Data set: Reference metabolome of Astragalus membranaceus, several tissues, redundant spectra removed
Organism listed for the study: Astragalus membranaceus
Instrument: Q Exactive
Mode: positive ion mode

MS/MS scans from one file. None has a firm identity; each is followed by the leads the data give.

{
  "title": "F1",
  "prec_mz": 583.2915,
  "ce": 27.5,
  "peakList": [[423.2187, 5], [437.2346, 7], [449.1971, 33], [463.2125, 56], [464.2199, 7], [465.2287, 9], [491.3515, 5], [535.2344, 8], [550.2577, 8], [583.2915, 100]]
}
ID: Ranked ion formulas (unconfirmed): C33H43O9+ 0.20; C34H39N4O5+ 0.12. Precursor loses C6H10O4 to 437.2346.

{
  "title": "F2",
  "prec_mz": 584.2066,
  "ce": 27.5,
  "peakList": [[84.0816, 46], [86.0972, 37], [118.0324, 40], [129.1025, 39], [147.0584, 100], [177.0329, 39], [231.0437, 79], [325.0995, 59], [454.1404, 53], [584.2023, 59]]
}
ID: Fragments with one fitting formula: 129.1025 C6H13N2O+.

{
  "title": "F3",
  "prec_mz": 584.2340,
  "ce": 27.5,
  "peakList": [[133.0286, 21, "C8H5O2+"], [137.0599, 17, "C8H9O2+"], [145.0287, 26, "C9H5O2+"], [147.0439, 13, "C9H7O2+"], [149.0594, 10, "C9H9O2+"], [175.0395, 20, "C10H7O3+"], [177.0547, 100, "C10H9O3+"], [201.0547, 45, "C12H9O3+"], [325.1070, 20], [355.1174, 26]]
}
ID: Ion C27H38NO13+, likely [M+NH4]+ of C27H34O13; structure open.
